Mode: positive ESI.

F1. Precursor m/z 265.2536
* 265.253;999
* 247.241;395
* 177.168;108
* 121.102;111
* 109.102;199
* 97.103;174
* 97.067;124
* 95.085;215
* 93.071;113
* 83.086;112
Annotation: Ion formula C18H33O+; adduct and structure open. A better scan would help confirm this. It comes off at 5.0 min.

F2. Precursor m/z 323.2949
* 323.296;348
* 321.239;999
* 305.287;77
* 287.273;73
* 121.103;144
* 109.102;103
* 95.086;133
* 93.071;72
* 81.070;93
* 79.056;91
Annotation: Ion formula C21H39O2+; adduct and structure open. A better scan would help confirm this. Much of the strong signal is not assigned to this ion. It comes off at 5.1 min.

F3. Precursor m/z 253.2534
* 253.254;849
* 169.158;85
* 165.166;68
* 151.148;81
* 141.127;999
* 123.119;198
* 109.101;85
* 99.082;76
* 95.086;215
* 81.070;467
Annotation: Ion C17H33O+, likely [M+H]+ of C17H32O; structure open. It comes off at 5.1 min.
Peaks: 253.254 = precursor | 169.158 = C11H21O+ (C6H12 lost) | 151.148 = C11H19+ | 141.127 = C9H17O+ | 109.101 = C8H13+ | 95.086 = C7H11+ | 81.070 = C6H9+

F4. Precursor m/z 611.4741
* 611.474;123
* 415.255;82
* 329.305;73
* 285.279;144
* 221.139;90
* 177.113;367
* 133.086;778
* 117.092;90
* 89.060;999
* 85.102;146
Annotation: Tentatively CCCCCCCCCCCCCCOCCOCCOCCOCCOCCOCCOCCOCCOCCO or a related isomer (C32H66O10, [M+H]+). It comes off at 5.2 min.
Ranked candidates for C32H66O10 [M+H]+: 40% CCCCCCCCCCCCCCOCCOCCOCCOCCOCCOCCOCCOCCOCCO | 60% not listed
Peaks: 611.474 = precursor | 415.255 = C18H39O10+ | 329.305 = C20H41O3+ | 285.279 = C18H37O2+ | 221.139 = C10H21O5+ | 177.113 = C8H17O4+ | 133.086 = C6H13O3+ | 117.092 = C6H13O2+ | 89.060 = C4H9O2+ | 85.102 = C6H13+

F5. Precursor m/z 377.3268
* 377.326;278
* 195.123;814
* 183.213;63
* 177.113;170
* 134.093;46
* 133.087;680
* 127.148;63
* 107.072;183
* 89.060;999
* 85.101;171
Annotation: Tentatively 2-[2-[2-(2-tridecoxyethoxy)ethoxy]ethoxy]ethanol, CCCCCCCCCCCCCOCCOCCOCCOCCO or a related isomer (C21H44O5, [M+H]+). Class: Organooxygen compounds. It comes off at 5.2 min.
Ranked candidates for C21H44O5 [M+H]+: 57% 2-[2-[2-(2-tridecoxyethoxy)ethoxy]ethoxy]ethanol, CCCCCCCCCCCCCOCCOCCOCCOCCO | 4% 2-[2-[2-[2-(11-methyldodecoxy)ethoxy]ethoxy]ethoxy]ethanol, CC(C)CCCCCCCCCCOCCOCCOCCOCCO | 39% not listed
Peaks: 377.326 = precursor | 195.123 = C8H19O5+ | 127.148 = C9H19+ | 85.101 = C6H13+

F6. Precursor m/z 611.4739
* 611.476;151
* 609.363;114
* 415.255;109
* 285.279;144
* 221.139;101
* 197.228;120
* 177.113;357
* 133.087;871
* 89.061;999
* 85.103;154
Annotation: Tentatively CCCCCCCCCCCCCCOCCOCCOCCOCCOCCOCCOCCOCCOCCO or a related isomer (C32H66O10, [M+H]+). It comes off at 5.2 min.
Ranked candidates for C32H66O10 [M+H]+: 40% CCCCCCCCCCCCCCOCCOCCOCCOCCOCCOCCOCCOCCOCCO | 60% not listed
Peaks: 611.476 = precursor | 415.255 = C18H39O10+ | 285.279 = C18H37O2+ | 221.139 = C10H21O5+ | 177.113 = C8H17O4+ | 133.087 = C6H13O3+ | 89.061 = C4H9O2+

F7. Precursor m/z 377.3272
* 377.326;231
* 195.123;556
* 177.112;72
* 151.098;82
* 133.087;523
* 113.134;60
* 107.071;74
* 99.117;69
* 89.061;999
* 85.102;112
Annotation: Ion C21H45O5+, likely [M+H]+ of C21H44O5; structure open. A better scan would help confirm this. It comes off at 5.2 min.
Ranked candidates for C21H44O5 [M+H]+: 42% 2-[2-[2-(2-tridecoxyethoxy)ethoxy]ethoxy]ethanol, CCCCCCCCCCCCCOCCOCCOCCOCCO | 3% 2-[2-[2-[2-(11-methyldodecoxy)ethoxy]ethoxy]ethoxy]ethanol, CC(C)CCCCCCCCCCOCCOCCOCCOCCO | 55% not listed
Peaks: 377.326 = precursor | 195.123 = C8H19O5+ | 107.071 = C4H11O3+ | 99.117 = C7H15+

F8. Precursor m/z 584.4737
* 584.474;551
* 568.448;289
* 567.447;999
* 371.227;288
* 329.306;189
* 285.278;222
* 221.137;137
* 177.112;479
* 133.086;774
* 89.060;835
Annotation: Tentatively CCCCCCCCCCCCCCOCCOCCOCCOCCOCCOCCOCCOCCO or a related isomer (C30H62O9, [M+NH4]+). It comes off at 5.2 min.
Ranked candidates for C30H62O9 [M+NH4]+: 51% CCCCCCCCCCCCCCOCCOCCOCCOCCOCCOCCOCCOCCO | 49% not listed
Peaks: 584.474 = precursor | 567.447 = C30H63O9+ (NH3 lost) | 371.227 = C16H35O9+ | 285.278 = C18H37O2+ | 177.112 = C8H17O4+ | 133.086 = C6H13O3+ | 89.060 = C4H9O2+

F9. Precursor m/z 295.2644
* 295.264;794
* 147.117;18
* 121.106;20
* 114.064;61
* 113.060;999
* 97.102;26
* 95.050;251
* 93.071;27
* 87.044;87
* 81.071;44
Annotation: Ion C19H35O2+, likely [M+H]+ of C19H34O2; structure open. It comes off at 5.2 min.
Ranked candidates for C19H34O2 [M+H]+: 14% tridecyl (2E,4E)-hexa-2,4-dienoate, CC=CC=CC(=O)OCCCCCCCCCCCCC | 86% not listed
Peaks: 295.264 = precursor | 113.060 = C6H9O2+ | 95.050 = C6H7O+ | 87.044 = C4H7O2+ | 81.071 = C6H9+

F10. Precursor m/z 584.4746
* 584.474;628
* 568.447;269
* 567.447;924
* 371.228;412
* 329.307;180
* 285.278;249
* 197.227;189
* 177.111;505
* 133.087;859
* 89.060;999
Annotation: Tentatively CCCCCCCCCCCCCCOCCOCCOCCOCCOCCOCCOCCOCCO or a related isomer (C30H62O9, [M+NH4]+). Class: Organooxygen compounds. It comes off at 5.2 min.
Ranked candidates for C30H62O9 [M+NH4]+: 50% CCCCCCCCCCCCCCOCCOCCOCCOCCOCCOCCOCCOCCO | 50% not listed
Peaks: 584.474 = precursor | 567.447 = C30H63O9+ (NH3 lost) | 371.228 = C16H35O9+ | 285.278 = C18H37O2+ | 197.227 = C14H29+ | 133.087 = C6H13O3+ | 89.060 = C4H9O2+

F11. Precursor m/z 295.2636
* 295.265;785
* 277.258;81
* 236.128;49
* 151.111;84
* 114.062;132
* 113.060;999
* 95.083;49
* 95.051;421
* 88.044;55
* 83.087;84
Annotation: Ion formula C19H35O2+; adduct and structure open. A better scan would help confirm this. It comes off at 5.3 min.
Peaks: 295.265 = precursor | 113.060 = C6H9O2+

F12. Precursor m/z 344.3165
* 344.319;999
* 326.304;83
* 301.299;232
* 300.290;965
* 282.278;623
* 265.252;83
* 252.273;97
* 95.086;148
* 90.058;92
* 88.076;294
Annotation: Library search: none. Ranked ion formulas (unconfirmed): C20H42NO3+ (score 0.94, explains 56%). If right, neutral C20H41NO3, [M+H]+. If C20H42NO3+: fragments: 300.290 C18H38NO2+, 282.278 C18H36NO+, 265.252 C18H33O+, 95.086 C7H11+, 88.076 C4H10NO+. It comes off at 5.3 min.

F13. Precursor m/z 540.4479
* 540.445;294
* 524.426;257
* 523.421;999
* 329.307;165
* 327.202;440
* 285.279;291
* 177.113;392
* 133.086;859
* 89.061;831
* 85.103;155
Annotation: Tentatively CCCCCCCCCCCCCCOCCOCCOCCOCCOCCOCCOCCO or a related isomer (C28H58O8, [M+NH4]+). It comes off at 5.3 min.
Ranked candidates for C28H58O8 [M+NH4]+: 51% CCCCCCCCCCCCCCOCCOCCOCCOCCOCCOCCOCCO | 49% not listed
Peaks: 540.445 = precursor | 523.421 = C28H59O8+ (NH3 lost) | 327.202 = C14H31O8+ | 285.279 = C18H37O2+

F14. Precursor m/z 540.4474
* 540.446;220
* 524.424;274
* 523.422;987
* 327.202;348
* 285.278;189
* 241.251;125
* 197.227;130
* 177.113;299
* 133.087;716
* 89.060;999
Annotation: Tentatively CCCCCCCCCCCCCCOCCOCCOCCOCCOCCOCCOCCO or a related isomer (C28H58O8, [M+NH4]+). It comes off at 5.3 min.
Ranked candidates for C28H58O8 [M+NH4]+: 51% CCCCCCCCCCCCCCOCCOCCOCCOCCOCCOCCOCCO | 49% not listed
Peaks: 540.446 = precursor | 523.422 = C28H59O8+ (NH3 lost) | 327.202 = C14H31O8+ | 285.278 = C18H37O2+ | 197.227 = C14H29+

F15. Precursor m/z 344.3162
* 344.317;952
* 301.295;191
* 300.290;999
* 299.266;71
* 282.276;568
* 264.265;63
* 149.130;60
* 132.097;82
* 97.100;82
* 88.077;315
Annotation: Ion C20H42NO3+, likely [M+H]+ of C20H41NO3; structure open. It comes off at 5.3 min.
Peaks: 344.317 = precursor | 300.290 = C18H38NO2+ (C2H4O lost) | 88.077 = C4H10NO+

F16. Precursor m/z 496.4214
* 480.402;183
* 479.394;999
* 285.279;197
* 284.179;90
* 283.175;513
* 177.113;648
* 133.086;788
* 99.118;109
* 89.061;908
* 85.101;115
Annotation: Tentatively 3,6,9,12,15,18-Hexaoxadotriacontan-1-ol, CCCCCCCCCCCCCCOCCOCCOCCOCCOCCOCCO or a related isomer (C26H54O7, [M+NH4]+). It comes off at 5.4 min.
Ranked candidates for C26H54O7 [M+NH4]+: 64% 3,6,9,12,15,18-Hexaoxadotriacontan-1-ol, CCCCCCCCCCCCCCOCCOCCOCCOCCOCCOCCO | 36% not listed
Peaks: 479.394 = C26H55O7+ (NH3 lost) | 283.175 = C12H27O7+ | 85.101 = C6H13+

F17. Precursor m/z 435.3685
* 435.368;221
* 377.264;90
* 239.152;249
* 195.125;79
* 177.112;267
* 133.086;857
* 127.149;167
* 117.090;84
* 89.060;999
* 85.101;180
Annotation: Tentatively CCCCCCCCCCCCCCOCCOCCOCCOCCOCCO or a related isomer (C24H50O6, [M+H]+). A better scan would help confirm this. It comes off at 5.5 min.
Ranked candidates for C24H50O6 [M+H]+: 52% CCCCCCCCCCCCCCOCCOCCOCCOCCOCCO | 48% not listed
Peaks: 435.368 = precursor | 127.149 = C9H19+ | 85.101 = C6H13+

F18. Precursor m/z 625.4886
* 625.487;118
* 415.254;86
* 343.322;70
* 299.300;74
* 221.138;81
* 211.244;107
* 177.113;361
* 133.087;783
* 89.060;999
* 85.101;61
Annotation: Tentatively CCCCCCCCCCCCCCCOCCOCCOCCOCCOCCOCCOCCOCCOCCO or a related isomer (C33H68O10, [M+H]+). Class: Organooxygen compounds. It comes off at 5.5 min.
Ranked candidates for C33H68O10 [M+H]+: 37% CCCCCCCCCCCCCCCOCCOCCOCCOCCOCCOCCOCCOCCOCCO | 63% not listed
Peaks: 625.487 = precursor | 415.254 = C18H39O10+ | 343.322 = C21H43O3+ | 221.138 = C10H21O5+ | 177.113 = C8H17O4+ | 133.087 = C6H13O3+ | 89.060 = C4H9O2+ | 85.101 = C6H13+

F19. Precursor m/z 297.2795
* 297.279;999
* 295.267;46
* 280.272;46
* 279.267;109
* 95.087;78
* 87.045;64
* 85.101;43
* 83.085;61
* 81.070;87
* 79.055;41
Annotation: Ion C19H37O2+, likely [M+H]+ of C19H36O2; structure open. It comes off at 5.5 min.
Peaks: 297.279 = precursor | 87.045 = C4H7O2+ | 85.101 = C6H13+ | 83.085 = C6H11+ | 81.070 = C6H9+ | 79.055 = C6H7+

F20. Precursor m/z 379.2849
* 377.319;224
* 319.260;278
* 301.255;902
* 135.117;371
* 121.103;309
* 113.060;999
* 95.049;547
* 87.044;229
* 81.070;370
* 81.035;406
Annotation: Tentatively Persenone A, CCCCCC=CCC=CCCCCCC=CC(=O)CC(O)COC(C)=O or a related isomer (C23H38O4, [M+H]+). It comes off at 5.5 min.
Ranked candidates for C23H38O4 [M+H]+: 50% Persenone A, CCCCCC=CCC=CCCCCCC=CC(=O)CC(O)COC(C)=O | 50% not listed
Peaks: 301.255 = C21H33O+ (C2H6O3 lost) | 135.117 = C10H15+ | 113.060 = C6H9O2+ | 95.049 = C6H7O+ | 87.044 = C4H7O2+ | 81.070 = C6H9+

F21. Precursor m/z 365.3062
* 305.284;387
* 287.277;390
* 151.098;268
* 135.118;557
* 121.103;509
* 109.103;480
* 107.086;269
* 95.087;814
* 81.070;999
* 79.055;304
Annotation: Ion formula C23H41O3+; adduct and structure open. A better scan would help confirm this. It comes off at 5.7 min.

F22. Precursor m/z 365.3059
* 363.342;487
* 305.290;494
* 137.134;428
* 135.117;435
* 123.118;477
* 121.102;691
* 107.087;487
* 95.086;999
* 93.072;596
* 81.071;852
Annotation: Ion formula C23H41O3+; adduct and structure open. It comes off at 5.7 min.

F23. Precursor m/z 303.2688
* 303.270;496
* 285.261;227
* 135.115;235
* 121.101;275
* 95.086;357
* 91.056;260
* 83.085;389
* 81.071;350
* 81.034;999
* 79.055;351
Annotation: Ion formula probably C21H35O+. A better scan would help confirm this. It comes off at 5.7 min.
Ranked candidates for C21H34O [M+H]+: 8% pregnan-21-al, CC12CCC3C(CCC4CCCCC43C)C1CCC2CC=O | 4% CCC1CCC2C3CCC4CCCC(=O)C4(C)C3CCC12C | 3% CCC1CC2C(CCC3(C)C(O)CCC23)C2(C)CCCC=C12 | 85% not listed
Peaks: 303.270 = precursor | 121.101 = C9H13+ | 95.086 = C7H11+ | 83.085 = C6H11+ | 81.071 = C6H9+ | 81.034 = C5H5O+

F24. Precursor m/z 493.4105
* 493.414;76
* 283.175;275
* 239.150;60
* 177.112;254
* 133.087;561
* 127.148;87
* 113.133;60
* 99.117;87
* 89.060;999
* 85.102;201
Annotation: Tentatively CCCCCCCCCCCCCCCOCCOCCOCCOCCOCCOCCO or a related isomer (C27H56O7, [M+H]+). It comes off at 5.7 min.
Ranked candidates for C27H56O7 [M+H]+: 53% CCCCCCCCCCCCCCCOCCOCCOCCOCCOCCOCCO | 47% not listed
Peaks: 493.414 = precursor | 283.175 = C12H27O7+ | 239.150 = C10H23O6+ | 127.148 = C9H19+ | 113.133 = C8H17+ | 99.117 = C7H15+ | 85.102 = C6H13+

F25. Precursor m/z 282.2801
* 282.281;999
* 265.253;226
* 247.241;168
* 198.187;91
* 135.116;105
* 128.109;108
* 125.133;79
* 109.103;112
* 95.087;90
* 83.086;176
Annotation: Tentatively the lipid FA 18:1 amide (C18H35NO, [M+H]+). It comes off at 5.8 min.

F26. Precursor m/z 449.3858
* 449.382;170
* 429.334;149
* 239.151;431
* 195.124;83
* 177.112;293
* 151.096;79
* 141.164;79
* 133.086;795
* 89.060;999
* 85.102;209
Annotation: Tentatively CCCCCCCCCCCCCCCOCCOCCOCCOCCOCCO or a related isomer (C25H52O6, [M+H]+). Class: Organooxygen compounds. It comes off at 5.8 min.
Ranked candidates for C25H52O6 [M+H]+: 39% CCCCCCCCCCCCCCCOCCOCCOCCOCCOCCO | 61% not listed
Peaks: 449.382 = precursor | 141.164 = C10H21+ | 85.102 = C6H13+

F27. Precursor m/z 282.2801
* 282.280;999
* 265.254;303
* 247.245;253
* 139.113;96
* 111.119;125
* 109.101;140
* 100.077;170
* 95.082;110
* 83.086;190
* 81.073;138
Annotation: Ion C18H36NO+, likely [M+H]+ of C18H35NO; structure open. It comes off at 5.9 min.

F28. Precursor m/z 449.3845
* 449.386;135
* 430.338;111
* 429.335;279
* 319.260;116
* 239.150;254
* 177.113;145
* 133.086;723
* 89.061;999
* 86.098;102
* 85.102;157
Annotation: Tentatively CCCCCCCCCCCCCCCOCCOCCOCCOCCOCCO or a related isomer (C25H52O6, [M+H]+). It comes off at 5.9 min.
Ranked candidates for C25H52O6 [M+H]+: 38% CCCCCCCCCCCCCCCOCCOCCOCCOCCOCCO | 62% not listed
Peaks: 449.386 = precursor | 239.150 = C10H23O6+ | 85.102 = C6H13+

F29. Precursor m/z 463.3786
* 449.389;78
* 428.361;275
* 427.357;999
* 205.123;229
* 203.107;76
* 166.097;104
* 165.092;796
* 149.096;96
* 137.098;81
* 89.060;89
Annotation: Tentatively Cc1c(C)c2c(c(C)c1O)CCC(C)(CCCC(C)CCCC(C)(O)CCCC(C)(C)O)O2 or a related isomer (C29H50O4, [M+H]+). Class: Prenol lipids. It comes off at 5.9 min.
Ranked candidates for C29H50O4 [M+H]+: 37% Cc1c(C)c2c(c(C)c1O)CCC(C)(CCCC(C)CCCC(C)(O)CCCC(C)(C)O)O2 | 10% CC1=C(C)C(=O)C(CCC(C)(O)CCCC(C)CCCC(C)CCCC(C)(C)O)=C(C)C1=O | 9% Cc1c(C)c2c(c(C)c1O)CCC(C)(CCCC(C)CC(O)CC(C)CCCC(C)(C)O)O2 | 4% Cc1c(C)c2c(c(C)c1O)CC(O)C(C)(CCCC(C)CCCC(C)CCCC(C)CO)O2 (in silico) | 40% not listed
Peaks: 427.357 = C29H47O2+ (2 H2O lost) | 205.123 = C13H17O2+ | 203.107 = C13H15O2+ | 165.092 = C10H13O2+ | 149.096 = C10H13O+

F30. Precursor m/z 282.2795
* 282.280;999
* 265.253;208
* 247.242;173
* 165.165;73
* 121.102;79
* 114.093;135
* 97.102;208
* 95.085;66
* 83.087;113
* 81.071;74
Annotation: Tentatively the lipid FA 18:1 amide (C18H35NO, [M+H]+). It comes off at 5.9 min.
Peaks: 282.280 = precursor | 265.253 = C18H33O+ (NH3 lost) | 247.242 = C18H31+ (H2O + NH3 lost) | 165.165 = C12H21+ | 121.102 = C9H13+ | 97.102 = C7H13+ | 95.085 = C7H11+ | 81.071 = C6H9+

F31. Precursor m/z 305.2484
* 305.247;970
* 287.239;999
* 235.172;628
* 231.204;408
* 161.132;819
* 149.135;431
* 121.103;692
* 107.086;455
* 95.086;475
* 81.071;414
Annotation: Ion formula C20H33O2+; adduct and structure open. It comes off at 5.9 min.

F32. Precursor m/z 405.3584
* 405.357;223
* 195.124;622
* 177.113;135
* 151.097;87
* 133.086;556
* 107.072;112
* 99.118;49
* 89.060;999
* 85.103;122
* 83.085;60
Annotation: Tentatively 2-[2-[2-(2-pentadecoxyethoxy)ethoxy]ethoxy]ethanol, CCCCCCCCCCCCCCCOCCOCCOCCOCCO or a related isomer (C23H48O5, [M+H]+). It comes off at 5.9 min.
Ranked candidates for C23H48O5 [M+H]+: 68% 2-[2-[2-(2-pentadecoxyethoxy)ethoxy]ethoxy]ethanol, CCCCCCCCCCCCCCCOCCOCCOCCOCCO | 32% not listed
Peaks: 405.357 = precursor | 195.124 = C8H19O5+ | 151.097 = C6H15O4+ | 83.085 = C6H11+

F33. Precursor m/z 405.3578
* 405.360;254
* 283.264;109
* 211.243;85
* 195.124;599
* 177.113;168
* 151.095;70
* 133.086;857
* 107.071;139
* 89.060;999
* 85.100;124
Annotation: Tentatively 2-[2-[2-(2-pentadecoxyethoxy)ethoxy]ethoxy]ethanol, CCCCCCCCCCCCCCCOCCOCCOCCOCCO or a related isomer (C23H48O5, [M+H]+). It comes off at 6.0 min.
Ranked candidates for C23H48O5 [M+H]+: 67% 2-[2-[2-(2-pentadecoxyethoxy)ethoxy]ethoxy]ethanol, CCCCCCCCCCCCCCCOCCOCCOCCOCCO | 33% not listed
Peaks: 405.360 = precursor | 211.243 = C15H31+ | 195.124 = C8H19O5+ | 107.071 = C4H11O3+ | 85.100 = C6H13+

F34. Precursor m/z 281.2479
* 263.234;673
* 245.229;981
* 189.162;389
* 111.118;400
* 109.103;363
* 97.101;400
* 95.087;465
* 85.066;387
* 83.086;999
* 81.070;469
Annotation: Ion formula C18H33O2+; adduct and structure open. A better scan would help confirm this. It comes off at 6.0 min.

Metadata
Species: Homo sapiens
Mass spectrometer: maXis
Material: feces (swab extract)
Extract: 90% ethanol
Method: RP C18 LC-MS/MS positive, maXis qTOF
Study: AMG 500 antibiotics 09222016
Keywords: Fecal, American Gut, antibiotic
